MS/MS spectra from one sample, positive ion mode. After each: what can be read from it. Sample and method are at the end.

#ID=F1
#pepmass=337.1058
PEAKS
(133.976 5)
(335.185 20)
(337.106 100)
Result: Ion formula probably C27H13+. Possibly formed in the source. Retention 11.8 min.

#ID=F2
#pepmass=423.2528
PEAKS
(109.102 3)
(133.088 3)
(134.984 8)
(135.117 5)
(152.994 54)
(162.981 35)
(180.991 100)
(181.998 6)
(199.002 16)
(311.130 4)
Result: C20H40O7P+; most likely C20H39O7P as [M+H]+. No structure assigned. A better scan would help confirm this. Confidence 0.85. Retention 10.4 min.
Peaks:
- 134.984: C3H4O4P+
- 135.117: C10H15+
- 152.994: C3H6O5P+
- 162.981: C4H4O5P+
- 180.991: C4H6O6P+
- 311.130: C12H24O7P+
Ranked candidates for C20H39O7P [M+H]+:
- 30% dibutyl 2-dibutoxyphosphorylbutanedioate, CCCCOC(=O)CC(C(=O)OCCCC)P(=O)(OCCCC)OCCCC
- 11% (1,4-dioctoxy-1,4-dioxobutan-2-yl)phosphonic acid, CCCCCCCCOC(=O)CC(C(=O)OCCCCCCCC)P(=O)(O)O
- 59% not listed

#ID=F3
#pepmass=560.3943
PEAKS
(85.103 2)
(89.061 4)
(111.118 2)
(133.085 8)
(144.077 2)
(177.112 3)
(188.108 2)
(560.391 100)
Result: By mass alone: 111.118 C8H15+, 89.061 C4H9O2+, 85.103 C6H13+. Commonly read as 89.061 (polyethylene glycol unit), though other structures fit. Retention 10.3 min.

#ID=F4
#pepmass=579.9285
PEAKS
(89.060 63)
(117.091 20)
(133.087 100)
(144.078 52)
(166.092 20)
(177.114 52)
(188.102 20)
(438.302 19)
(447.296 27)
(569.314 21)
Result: By mass alone: 89.060 C4H9O2+. Commonly read as 89.060 (polyethylene glycol unit), though other structures fit. Retention 10.3 min.

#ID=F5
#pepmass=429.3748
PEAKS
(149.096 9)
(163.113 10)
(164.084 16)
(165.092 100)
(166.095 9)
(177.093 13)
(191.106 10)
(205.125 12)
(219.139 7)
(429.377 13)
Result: C29H49O2+; most likely C29H48O2 as [M+H]+. No structure assigned. Class: Prenol lipids. Confidence 0.74. Retention 10.6 min.
Peaks:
- 149.096: C10H13O+
- 163.113: C11H15O+
- 165.092: C10H13O2+
- 177.093: C11H13O2+
- 191.106: C12H15O2+
- 205.125: C13H17O2+
- 219.139: C14H19O2+
- 429.377: C29H49O2+ precursor
Ranked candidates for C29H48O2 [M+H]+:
- 30% C=C(C)CCCC(C)CCCC(C)CCCC1(C)CCc2c(C)c(O)c(C)c(C)c2O1
- 3% C=C(C)C(CCC(C)CCCC(C)C)CCC1(C)CCc2c(C)c(O)c(C)c(C)c2O1
- 67% not listed

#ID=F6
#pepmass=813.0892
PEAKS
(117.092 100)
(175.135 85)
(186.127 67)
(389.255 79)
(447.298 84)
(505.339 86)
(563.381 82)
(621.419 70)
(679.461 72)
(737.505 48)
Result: Unknown. Retention 9.8 min.

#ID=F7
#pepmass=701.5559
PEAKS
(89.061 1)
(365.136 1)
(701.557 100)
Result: Ion formula probably C38H78NaO9+. This ion alone may not settle the call. Retention 10.5 min.

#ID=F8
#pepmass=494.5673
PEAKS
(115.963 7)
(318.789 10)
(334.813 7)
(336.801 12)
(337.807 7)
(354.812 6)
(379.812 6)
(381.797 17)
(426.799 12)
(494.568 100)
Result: Likely inorganic or metal-containing ion. Confidence 0.80. Retention 11.8 min.

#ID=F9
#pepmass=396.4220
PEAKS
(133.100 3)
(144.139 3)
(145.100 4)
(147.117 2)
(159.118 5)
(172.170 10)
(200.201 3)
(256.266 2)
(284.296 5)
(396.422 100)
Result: Ion formula probably C26H54NO+. Confidence 0.76. Retention 10.3 min.
Peaks:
- 144.139: C8H18NO+
- 172.170: C10H22NO+
- 200.201: C12H26NO+
- 256.266: C16H34NO+
- 284.296: C18H38NO+
- 396.422: C26H54NO+ precursor

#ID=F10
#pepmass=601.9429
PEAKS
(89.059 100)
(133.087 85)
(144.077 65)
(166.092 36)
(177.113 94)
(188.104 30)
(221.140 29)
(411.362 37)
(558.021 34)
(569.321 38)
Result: By mass alone: 89.059 C4H9O2+. Commonly read as 89.059 (polyethylene glycol unit), though other structures fit. Retention 10.3 min.

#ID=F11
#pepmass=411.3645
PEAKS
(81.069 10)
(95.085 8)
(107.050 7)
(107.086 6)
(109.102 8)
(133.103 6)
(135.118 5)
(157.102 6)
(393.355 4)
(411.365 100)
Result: Ion formula probably C29H47O+. Possibly formed in the source. Confidence 0.79. Retention 10.1 min.
Peaks:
- 81.069: C6H9+
- 95.085: C7H11+
- 107.050: C7H7O+
- 107.086: C8H11+
- 109.102: C8H13+
- 133.103: C10H13+
- 135.118: C10H15+
- 157.102: C12H13+
- 393.355: C29H45+ (loss of H2O)
- 411.365: C29H47O+ precursor

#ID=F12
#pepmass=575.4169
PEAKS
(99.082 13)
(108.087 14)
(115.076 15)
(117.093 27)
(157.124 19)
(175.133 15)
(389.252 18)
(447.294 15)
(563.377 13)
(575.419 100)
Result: Unassigned. Retention 10.2 min.

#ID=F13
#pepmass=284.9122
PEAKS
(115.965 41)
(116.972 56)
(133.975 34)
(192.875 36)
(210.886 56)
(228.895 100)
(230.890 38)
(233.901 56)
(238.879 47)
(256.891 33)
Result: Likely inorganic or metal-containing ion. Confidence 0.80. Retention 11.2 min.

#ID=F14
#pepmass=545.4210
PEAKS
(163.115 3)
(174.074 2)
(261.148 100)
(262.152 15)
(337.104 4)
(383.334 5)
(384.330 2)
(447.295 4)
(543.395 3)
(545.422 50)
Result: C32H58NaO5+; most likely C32H58O5 as [M+Na]+. No structure assigned. Confidence 0.86. Retention 9.9 min.
Peaks:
- 383.334: C25H44NaO+
- 545.422: C32H58NaO5+ precursor
Ranked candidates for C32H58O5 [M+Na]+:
- 4% CCCCCCCCCCCCCCCCCC(=O)OC1CCC(C)C23OC(C)C(CC(O)C12C)C3O (in silico)
- 3% CCCCCCCCCCCCCCCCCC(=O)OC1CCC(O)C2CC(=O)OC(C)CCCCC12 (in silico)
- 3% CCCCCCCCCCCCCCCCCOC1OC2OC3(C)CCC4C(C)CCC(C1C)C24OO3 (in silico)
- 90% not listed

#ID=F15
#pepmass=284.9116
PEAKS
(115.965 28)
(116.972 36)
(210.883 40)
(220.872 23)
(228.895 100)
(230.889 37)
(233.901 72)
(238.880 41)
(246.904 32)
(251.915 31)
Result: Likely inorganic or metal-containing ion. Confidence 0.80. Retention 10.7 min.

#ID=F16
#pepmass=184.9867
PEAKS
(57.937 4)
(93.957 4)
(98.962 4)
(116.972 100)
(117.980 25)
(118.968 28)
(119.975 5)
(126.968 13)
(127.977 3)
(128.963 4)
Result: Likely inorganic or metal-containing ion. Confidence 0.80. Retention 11.2 min.

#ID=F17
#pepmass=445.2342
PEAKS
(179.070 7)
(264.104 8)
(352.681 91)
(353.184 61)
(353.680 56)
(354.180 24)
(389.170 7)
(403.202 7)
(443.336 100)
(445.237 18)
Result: Ion formula probably C20H39NaO7P+. A better scan would help confirm this. Some main peaks are unassigned, so the spectrum may be mixed. Retention 11.3 min.

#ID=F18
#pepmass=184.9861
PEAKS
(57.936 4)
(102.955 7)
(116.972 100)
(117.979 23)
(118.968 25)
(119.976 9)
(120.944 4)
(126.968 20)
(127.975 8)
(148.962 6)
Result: Likely inorganic or metal-containing ion. Confidence 0.80. Retention 11.9 min.

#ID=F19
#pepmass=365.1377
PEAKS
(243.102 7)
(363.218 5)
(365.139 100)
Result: Ion formula probably C20H22NaO5+. A better scan would help confirm this. Confidence 0.86. Retention 10.9 min.

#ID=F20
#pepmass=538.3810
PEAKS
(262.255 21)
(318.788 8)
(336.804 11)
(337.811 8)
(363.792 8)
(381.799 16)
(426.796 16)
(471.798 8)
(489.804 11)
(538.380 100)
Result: Unknown. Retention 10.4 min.

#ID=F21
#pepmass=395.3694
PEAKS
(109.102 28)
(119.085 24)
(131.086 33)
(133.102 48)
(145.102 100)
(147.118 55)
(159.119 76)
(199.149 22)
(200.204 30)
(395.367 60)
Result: Ion formula probably C29H47+. Class: Steroids and steroid derivatives. Confidence 0.88. Retention 10.3 min.
Peaks:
- 109.102: C8H13+
- 119.085: C9H11+
- 131.086: C10H11+
- 133.102: C10H13+
- 145.102: C11H13+
- 147.118: C11H15+
- 159.119: C12H15+
- 199.149: C15H19+
- 395.367: C29H47+ precursor
Ranked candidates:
- 19% Ikshusterol, CCC(CCC(C)C1CCC2C3C(O)C=C4CC(O)CCC4(C)C3CCC12C)C(C)C as [M+H-2H2O]+
- 4% Stigmast-4-ene-3,6-diol, CCC(CCC(C)C1CCC2C3CC(O)C4=CC(O)CCC4(C)C3CCC12C)C(C)C as [M+H-2H2O]+
- 4% CCC(CCC(C)C1CCC2C3C=CC4=CC=CCC4(C)C3CCC12C)C(C)C as [M+H]+
- 73% not listed

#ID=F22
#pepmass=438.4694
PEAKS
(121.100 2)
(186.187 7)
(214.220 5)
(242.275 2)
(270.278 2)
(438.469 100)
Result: Ion formula probably C29H60NO+. Confidence 0.52. Retention 11.2 min.
Peaks:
- 121.100: C9H13+
- 186.187: C11H24NO+
- 270.278: C17H36NO+
- 438.469: C29H60NO+ precursor

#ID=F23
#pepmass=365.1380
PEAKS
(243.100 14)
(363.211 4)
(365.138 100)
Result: Ion formula probably C20H22NaO5+. A better scan would help confirm this. Confidence 0.86. Retention 11.4 min.
Peaks:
- 243.100: C13H16NaO3+
- 365.138: C20H22NaO5+ precursor
Ranked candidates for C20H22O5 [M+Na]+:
- 5% 3-(3-benzoyloxypropoxy)propyl benzoate, O=C(OCCCOCCCOC(=O)c1ccccc1)c1ccccc1
- 3% Di(propylene glycol) dibenzoate, CC(COCC(C)OC(=O)c1ccccc1)OC(=O)c1ccccc1
- 3% 2-(2-benzoyloxypropoxy)propyl benzoate, CC(COC(=O)c1ccccc1)OCC(C)OC(=O)c1ccccc1
- 89% not listed

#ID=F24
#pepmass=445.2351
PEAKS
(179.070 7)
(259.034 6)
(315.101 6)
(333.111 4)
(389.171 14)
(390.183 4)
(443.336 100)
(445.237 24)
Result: Ion formula probably C20H39NaO7P+. Some main peaks are unassigned, so the spectrum may be mixed. Retention 9.9 min.

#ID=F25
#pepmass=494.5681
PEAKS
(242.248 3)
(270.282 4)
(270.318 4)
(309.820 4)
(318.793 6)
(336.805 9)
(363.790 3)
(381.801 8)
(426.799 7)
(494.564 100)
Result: Likely inorganic or metal-containing ion. A better scan would help confirm this. Confidence 0.65. Retention 10.9 min.

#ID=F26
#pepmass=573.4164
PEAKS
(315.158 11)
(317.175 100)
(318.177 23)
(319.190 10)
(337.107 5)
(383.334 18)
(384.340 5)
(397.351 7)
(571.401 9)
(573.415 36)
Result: C33H58NaO6+; most likely C33H58O6 as [M+Na]+. No structure assigned. Confidence 0.77. Retention 9.7 min.
Peaks:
- 317.175: C17H26NaO4+
- 397.351: C28H45O+
- 573.415: C33H58NaO6+ precursor

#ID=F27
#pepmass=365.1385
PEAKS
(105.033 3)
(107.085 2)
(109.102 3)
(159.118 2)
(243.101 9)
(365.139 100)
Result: Ion formula probably C20H22NaO5+. A better scan would help confirm this. Confidence 0.86. Retention 9.9 min.
Peaks:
- 109.102: C8H13+
- 159.118: C12H15+
- 365.139: C20H22NaO5+ precursor

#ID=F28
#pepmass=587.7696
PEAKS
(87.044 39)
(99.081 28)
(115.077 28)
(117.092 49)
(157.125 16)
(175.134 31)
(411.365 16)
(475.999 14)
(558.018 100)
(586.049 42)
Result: By mass alone: 87.044 C4H7O2+. Retention 10.5 min.

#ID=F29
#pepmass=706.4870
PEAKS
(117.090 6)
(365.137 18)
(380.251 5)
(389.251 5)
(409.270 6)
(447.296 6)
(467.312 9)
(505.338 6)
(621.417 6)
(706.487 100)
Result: Candidate ion formulas, none certain: C40H69NO7P+ (84% of fragment height). Retention 11.8 min.

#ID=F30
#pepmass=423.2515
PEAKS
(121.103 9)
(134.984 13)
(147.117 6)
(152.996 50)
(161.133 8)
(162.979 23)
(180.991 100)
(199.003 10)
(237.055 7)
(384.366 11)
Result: [M+H]+ of C20H39O7P; best candidate, uncertain: dibutyl 2-dibutoxyphosphorylbutanedioate, CCCCOC(=O)CC(C(=O)OCCCC)P(=O)(OCCCC)OCCCC. Class: Organic phosphonic acids and derivatives. Confidence 0.62. Retention 11.0 min.
Peaks:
- 121.103: C9H13+
- 134.984: C3H4O4P+
- 147.117: C11H15+
- 152.996: C3H6O5P+
- 161.133: C12H17+
- 162.979: C4H4O5P+
- 180.991: C4H6O6P+
- 237.055: C8H14O6P+
Ranked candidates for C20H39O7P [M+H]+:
- 62% dibutyl 2-dibutoxyphosphorylbutanedioate, CCCCOC(=O)CC(C(=O)OCCCC)P(=O)(OCCCC)OCCCC
- 38% not listed

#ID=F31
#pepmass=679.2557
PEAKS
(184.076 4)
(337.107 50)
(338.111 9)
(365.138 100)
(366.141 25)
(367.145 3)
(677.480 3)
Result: Candidate ion formulas, none certain: C40H39O10+ (91% of fragment height). Retention 9.8 min.

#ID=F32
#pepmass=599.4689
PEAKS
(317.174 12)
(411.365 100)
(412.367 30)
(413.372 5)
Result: C38H63O5+; most likely C38H62O5 as [M+H]+. No structure assigned. Confidence 0.74. Retention 10.1 min.
Peaks:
- 317.174: C19H25O4+
- 411.365: C29H47O+
Ranked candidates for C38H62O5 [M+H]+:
- 15% CCC(CCC(C)C1CCC2C3C(=O)C=C4CC(OC(=O)CCCCCCCC(=O)O)CCC4(C)C3CCC12C)C(C)C (in silico)
- 85% not listed

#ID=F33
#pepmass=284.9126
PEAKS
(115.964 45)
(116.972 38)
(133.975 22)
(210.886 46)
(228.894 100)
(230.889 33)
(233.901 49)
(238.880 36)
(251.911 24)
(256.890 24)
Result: Likely inorganic or metal-containing ion. Confidence 0.80. Retention 11.7 min.

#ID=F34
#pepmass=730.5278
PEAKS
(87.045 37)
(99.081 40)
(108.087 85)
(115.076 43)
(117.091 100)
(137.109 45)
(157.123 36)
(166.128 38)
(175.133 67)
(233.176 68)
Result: By mass alone: 137.109 C8H13N2+, 87.045 C4H7O2+. Retention 10.2 min.

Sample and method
Organism: Homo sapiens
Acquired on: maXis
Preparation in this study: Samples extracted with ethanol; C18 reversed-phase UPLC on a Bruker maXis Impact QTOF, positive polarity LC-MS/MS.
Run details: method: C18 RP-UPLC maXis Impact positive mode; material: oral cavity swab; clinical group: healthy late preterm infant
